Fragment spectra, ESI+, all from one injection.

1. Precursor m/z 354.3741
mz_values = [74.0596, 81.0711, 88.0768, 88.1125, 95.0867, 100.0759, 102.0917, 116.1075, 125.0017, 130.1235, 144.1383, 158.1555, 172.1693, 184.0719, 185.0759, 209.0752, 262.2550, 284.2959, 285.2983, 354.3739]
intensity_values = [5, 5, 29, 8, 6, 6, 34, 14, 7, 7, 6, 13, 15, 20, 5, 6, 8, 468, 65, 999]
label = ["", "", "C4H10NO+", "", "", "", "C5H12NO+", "", "", "", "", "", "", "", "", "", "", "C18H38NO+ loss of C5H10", "", "C23H48NO+ (precursor)"]
Assignment: Ion C23H48NO+, likely [M+H]+ of C23H47NO; structure open. Likely class: Fatty Acyls. Elutes at 604 s.
Possible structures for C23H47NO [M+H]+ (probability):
  amylamine-C18:0, CCCCCCCCCCCCCCCCCC(=O)NCCCCC, p=0.30
  N-(3-methylbutyl)octadecanamide, CCCCCCCCCCCCCCCCCC(=O)NCCC(C)C, p=0.14
  CCCCCNC(=O)CCCCCCCCCCCCCCC(C)C (in silico), p=0.05
  CCCCCCCCCCCCCCCCCC(=O)NCC(C)CC (in silico), p=0.04
  something else, p=0.47

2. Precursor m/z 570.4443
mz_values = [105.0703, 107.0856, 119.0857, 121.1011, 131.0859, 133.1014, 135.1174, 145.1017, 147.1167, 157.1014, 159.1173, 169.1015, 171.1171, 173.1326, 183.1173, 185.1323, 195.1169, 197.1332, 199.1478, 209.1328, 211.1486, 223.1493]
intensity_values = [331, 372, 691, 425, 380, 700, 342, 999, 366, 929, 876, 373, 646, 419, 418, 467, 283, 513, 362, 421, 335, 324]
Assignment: Fragments with one fitting formula: 173.1326 C13H17+, 171.1171 C13H15+, 169.1015 C13H13+, 159.1173 C12H15+, 157.1014 C12H13+, 145.1017 C11H13+, 135.1174 C10H15+, 133.1014 C10H13+, 131.0859 C10H11+, 121.1011 C9H13+, 119.0857 C9H11+, 107.0856 C8H11+, 105.0703 C8H9+. Elutes at 606 s.

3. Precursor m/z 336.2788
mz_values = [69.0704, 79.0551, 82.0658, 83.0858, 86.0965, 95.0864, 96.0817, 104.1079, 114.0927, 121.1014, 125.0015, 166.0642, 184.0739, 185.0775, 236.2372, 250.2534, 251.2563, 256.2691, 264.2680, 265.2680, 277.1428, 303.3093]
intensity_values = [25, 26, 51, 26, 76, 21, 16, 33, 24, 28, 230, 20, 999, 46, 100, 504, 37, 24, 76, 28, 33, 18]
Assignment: Fragments with one fitting formula: 86.0965 C5H12N+, 82.0658 C5H8N+. Elutes at 610 s.

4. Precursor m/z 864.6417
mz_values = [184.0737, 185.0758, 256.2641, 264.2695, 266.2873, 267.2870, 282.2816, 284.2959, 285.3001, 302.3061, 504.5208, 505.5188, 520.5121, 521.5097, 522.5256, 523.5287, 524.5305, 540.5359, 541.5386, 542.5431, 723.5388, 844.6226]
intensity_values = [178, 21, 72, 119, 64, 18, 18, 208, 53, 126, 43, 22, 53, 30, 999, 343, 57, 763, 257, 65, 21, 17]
label = ["", "", "C16H34NO+", "C18H34N+", "", "", "", "C18H38NO+", "", "C18H40NO2+", "", "", "C34H66NO2+", "", "C34H68NO2+", "", "", "C34H70NO3+", "", "", "", ""]
Assignment: Tentatively the lipid Hex2Cer 34:0;O2 (C46H89NO13, [M+H]+). Elutes at 613 s.

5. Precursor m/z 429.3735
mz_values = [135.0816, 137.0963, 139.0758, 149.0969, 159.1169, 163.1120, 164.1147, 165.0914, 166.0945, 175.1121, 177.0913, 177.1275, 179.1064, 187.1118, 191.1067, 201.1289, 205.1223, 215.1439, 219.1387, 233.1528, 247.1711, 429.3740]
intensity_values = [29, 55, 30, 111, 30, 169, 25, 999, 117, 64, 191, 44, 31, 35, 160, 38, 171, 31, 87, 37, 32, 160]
label = ["", "C9H13O+", "", "C10H13O+", "", "C11H15O+", "", "C10H13O2+", "", "C12H15O+", "C11H13O2+", "C12H17O+", "", "", "C12H15O2+", "", "C13H17O2+", "", "C14H19O2+", "", "", "C29H49O2+ (precursor)"]
Assignment: Ion C29H49O2+, likely [M+H]+ of C29H48O2; structure open. Likely class: Prenol lipids. Elutes at 632 s.
Possible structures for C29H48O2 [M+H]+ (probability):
  C=C(C)CCCC(C)CCCC(C)CCCC1(C)CCc2c(C)c(O)c(C)c(C)c2O1, p=0.30
  C=C(C)C(CCC(C)CCCC(C)C)CCC1(C)CCc2c(C)c(O)c(C)c(C)c2O1, p=0.03
  something else, p=0.67

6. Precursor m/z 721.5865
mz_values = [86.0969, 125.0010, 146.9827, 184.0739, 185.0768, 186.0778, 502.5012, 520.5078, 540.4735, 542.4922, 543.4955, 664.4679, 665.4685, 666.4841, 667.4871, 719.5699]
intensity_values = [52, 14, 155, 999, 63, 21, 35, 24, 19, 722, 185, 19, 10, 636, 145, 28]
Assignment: Tentatively the lipid PC O-31:1 (C39H78NO7P, [M+NH4]+). Elutes at 641 s.

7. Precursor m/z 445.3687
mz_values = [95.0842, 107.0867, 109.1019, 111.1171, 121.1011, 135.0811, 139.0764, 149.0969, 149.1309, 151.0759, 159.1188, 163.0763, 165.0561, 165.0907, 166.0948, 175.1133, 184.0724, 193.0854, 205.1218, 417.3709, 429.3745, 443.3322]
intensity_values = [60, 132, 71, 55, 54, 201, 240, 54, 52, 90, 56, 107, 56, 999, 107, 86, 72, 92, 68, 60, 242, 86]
label = ["", "C8H11+", "C8H13+", "C8H15+", "C9H13+", "C9H11O+", "C8H11O2+", "C10H13O+", "", "C9H11O2+", "", "C10H11O2+", "C9H9O3+", "C10H13O2+", "", "C12H15O+", "", "", "", "", "", ""]
Assignment: Best ion formula, uncertain: C29H49O3+. Likely class: Prenol lipids. Elutes at 642 s.

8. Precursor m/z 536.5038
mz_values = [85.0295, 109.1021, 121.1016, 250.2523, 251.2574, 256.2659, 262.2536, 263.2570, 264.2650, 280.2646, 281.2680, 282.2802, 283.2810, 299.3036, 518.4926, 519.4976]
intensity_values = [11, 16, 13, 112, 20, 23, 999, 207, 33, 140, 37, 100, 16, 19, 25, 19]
label = ["", "", "", "", "", "", "C18H32N+", "", "", "C18H34NO+", "", "C18H36NO+", "", "", "", ""]
Assignment: Tentatively the lipid Cer 34:2;O2 (C34H65NO3, [M+H]+). Elutes at 650 s.

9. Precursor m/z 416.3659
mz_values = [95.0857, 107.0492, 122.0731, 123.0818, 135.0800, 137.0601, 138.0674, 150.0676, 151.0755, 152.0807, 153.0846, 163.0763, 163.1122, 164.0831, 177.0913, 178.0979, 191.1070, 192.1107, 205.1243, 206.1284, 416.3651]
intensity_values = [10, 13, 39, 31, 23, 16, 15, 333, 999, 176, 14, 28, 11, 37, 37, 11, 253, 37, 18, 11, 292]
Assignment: Tentative formulas, best first: C24H51NO2P+ (67% of fragment height). Elutes at 651 s.

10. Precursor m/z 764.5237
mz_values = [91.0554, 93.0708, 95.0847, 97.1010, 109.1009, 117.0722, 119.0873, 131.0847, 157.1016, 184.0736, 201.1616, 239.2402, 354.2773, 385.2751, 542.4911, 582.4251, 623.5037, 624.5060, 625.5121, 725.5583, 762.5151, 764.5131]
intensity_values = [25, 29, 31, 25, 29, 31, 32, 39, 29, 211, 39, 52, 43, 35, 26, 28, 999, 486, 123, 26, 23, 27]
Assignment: Composition C43H75NO8P+; not identified further. Elutes at 652 s.

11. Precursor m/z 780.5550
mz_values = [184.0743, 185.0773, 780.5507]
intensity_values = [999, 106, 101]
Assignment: Ion C44H79NO8P+, likely [M+H]+ of C44H78NO8P; structure open. Likely class: Glycerophospholipids. Elutes at 662 s.

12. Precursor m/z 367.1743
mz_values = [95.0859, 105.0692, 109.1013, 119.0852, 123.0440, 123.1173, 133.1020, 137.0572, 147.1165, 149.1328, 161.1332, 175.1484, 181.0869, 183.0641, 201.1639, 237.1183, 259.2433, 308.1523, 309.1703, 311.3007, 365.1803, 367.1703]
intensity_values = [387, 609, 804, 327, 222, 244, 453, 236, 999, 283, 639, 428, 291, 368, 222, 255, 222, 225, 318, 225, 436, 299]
label = ["C7H11+", "", "C8H13+", "C9H11+", "C7H7O2+", "C9H15+", "C10H13+", "", "C11H15+", "C11H17+", "C12H17+", "C13H19+", "C10H13O3+", "", "C15H21+", "", "", "", "C17H25O5+ loss of C2H2O2", "", "", ""]
Assignment: Best ion formula, uncertain: C19H27O7+. A better scan would help confirm this. Elutes at 667 s.
Possible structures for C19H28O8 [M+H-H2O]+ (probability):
  Artesunate, CC1CCC2C(C)C(OC(=O)CCC(=O)O)OC3OC4(C)CCC1C32OO4, p=0.28
  something else, p=0.72

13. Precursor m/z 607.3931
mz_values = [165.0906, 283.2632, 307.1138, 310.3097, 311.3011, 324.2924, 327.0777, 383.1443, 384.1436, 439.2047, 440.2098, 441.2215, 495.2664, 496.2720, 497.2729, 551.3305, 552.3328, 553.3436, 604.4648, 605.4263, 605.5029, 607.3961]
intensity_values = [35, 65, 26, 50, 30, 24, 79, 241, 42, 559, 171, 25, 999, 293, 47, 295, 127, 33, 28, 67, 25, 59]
label = ["", "", "", "", "", "", "", "", "", "C26H32O4P+", "", "", "C30H40O4P+", "", "", "C34H48O4P+ loss of C4H8", "", "", "", "", "", "C38H56O4P+ (precursor)"]
Assignment: Ion C38H56O4P+, likely [M+H]+ of C38H55O4P; structure open. Likely class: Organic phosphoric acids and derivatives. Elutes at 668 s.
Possible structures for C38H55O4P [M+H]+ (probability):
  CC(C)(C)c1ccc(OP(=O)(Oc2ccc(C(C)(C)C)cc2C(C)(C)C)Oc2ccc(C(C)(C)C)cc2C(C)(C)C)cc1 (in silico), p=0.20
  something else, p=0.80

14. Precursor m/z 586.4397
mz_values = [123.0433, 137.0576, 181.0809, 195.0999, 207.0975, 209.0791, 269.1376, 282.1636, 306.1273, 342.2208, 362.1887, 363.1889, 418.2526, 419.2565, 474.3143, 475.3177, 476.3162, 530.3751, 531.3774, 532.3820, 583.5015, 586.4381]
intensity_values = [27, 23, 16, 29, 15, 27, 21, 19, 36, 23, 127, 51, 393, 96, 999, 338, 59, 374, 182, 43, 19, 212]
label = ["", "", "", "", "", "", "", "", "", "", "C20H29NO3P+", "", "C24H37NO3P+", "", "C28H45NO3P+", "", "", "", "", "", "", "C36H61NO3P+ (precursor)"]
Assignment: Ion C36H61NO3P+, likely [M+H]+ of C36H60NO3P; structure open. Likely class: Benzene and substituted derivatives. Elutes at 676 s.
Possible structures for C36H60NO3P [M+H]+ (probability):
  CCCCN(CCCC)P(=O)(Oc1ccc(C(C)(C)C)cc1C(C)(C)C)Oc1ccc(C(C)(C)C)cc1C(C)(C)C (in silico), p=0.11
  CC(C)(C)c1cc(C(C)(C)C)c(OP(N)(=O)Oc2c(C(C)(C)C)cc(C(C)(C)C)cc2C(C)(C)C)c(C(C)(C)C)c1 (in silico), p=0.03
  something else, p=0.86

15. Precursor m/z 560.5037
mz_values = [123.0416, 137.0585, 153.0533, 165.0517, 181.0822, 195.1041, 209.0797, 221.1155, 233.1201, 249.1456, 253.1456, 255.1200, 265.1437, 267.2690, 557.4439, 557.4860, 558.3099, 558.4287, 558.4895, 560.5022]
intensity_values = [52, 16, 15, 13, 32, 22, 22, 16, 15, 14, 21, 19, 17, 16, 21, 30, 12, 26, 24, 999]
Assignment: Composition C34H67NNaO3+; not identified further. This ion alone may not settle the call. Elutes at 681 s.

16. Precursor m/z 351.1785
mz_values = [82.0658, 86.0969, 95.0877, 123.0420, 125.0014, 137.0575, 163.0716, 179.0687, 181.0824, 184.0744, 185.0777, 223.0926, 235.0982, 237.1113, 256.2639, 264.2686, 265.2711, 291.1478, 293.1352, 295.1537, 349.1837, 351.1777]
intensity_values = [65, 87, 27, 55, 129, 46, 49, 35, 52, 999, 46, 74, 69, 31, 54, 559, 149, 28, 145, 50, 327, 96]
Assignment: Fragments with one fitting formula: 86.0969 C5H12N+, 82.0658 C5H8N+. Elutes at 688 s.

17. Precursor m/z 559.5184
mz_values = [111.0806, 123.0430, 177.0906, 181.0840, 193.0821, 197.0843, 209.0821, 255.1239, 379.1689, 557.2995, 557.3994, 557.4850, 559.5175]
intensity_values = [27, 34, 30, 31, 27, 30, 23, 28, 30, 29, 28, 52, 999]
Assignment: Best ion formula, uncertain: C34H68N2NaO2+. This ion alone may not settle the call. Elutes at 706 s.

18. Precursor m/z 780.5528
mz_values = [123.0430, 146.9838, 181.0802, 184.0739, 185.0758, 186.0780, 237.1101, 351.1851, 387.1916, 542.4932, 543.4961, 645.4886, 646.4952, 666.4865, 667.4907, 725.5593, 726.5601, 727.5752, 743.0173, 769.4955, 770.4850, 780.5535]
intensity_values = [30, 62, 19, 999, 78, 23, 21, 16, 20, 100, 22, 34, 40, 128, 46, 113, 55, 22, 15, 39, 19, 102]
label = ["", "C4H4O4P+", "", "", "", "", "", "", "", "C36H64NO2+", "", "", "", "C38H69NO6P+", "", "", "", "", "", "", "", "C44H79NO8P+ (precursor)"]
Assignment: Probably PC 36:5, C44H78NO8P, as [M+H]+. Elutes at 743 s.

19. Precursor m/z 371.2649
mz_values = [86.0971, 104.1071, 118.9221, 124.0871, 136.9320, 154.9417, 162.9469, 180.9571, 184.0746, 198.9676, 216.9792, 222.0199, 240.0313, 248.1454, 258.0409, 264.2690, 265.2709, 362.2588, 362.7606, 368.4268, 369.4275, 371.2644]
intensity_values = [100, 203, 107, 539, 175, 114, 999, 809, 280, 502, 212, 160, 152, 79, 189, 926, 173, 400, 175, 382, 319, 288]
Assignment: Fragments with one fitting formula: 124.0871 C6H10N3+, 104.1071 C5H14NO+, 86.0971 C5H12N+. Elutes at 795 s.

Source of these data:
Sample origin: Homo sapiens
Acquired on: maXis
Preparation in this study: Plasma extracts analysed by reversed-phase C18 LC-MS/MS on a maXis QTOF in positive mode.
Method: C18 reversed phase, positive mode, maXis QTOF
Material: blood plasma
Title: ONR - Human-Plasma - QTOF
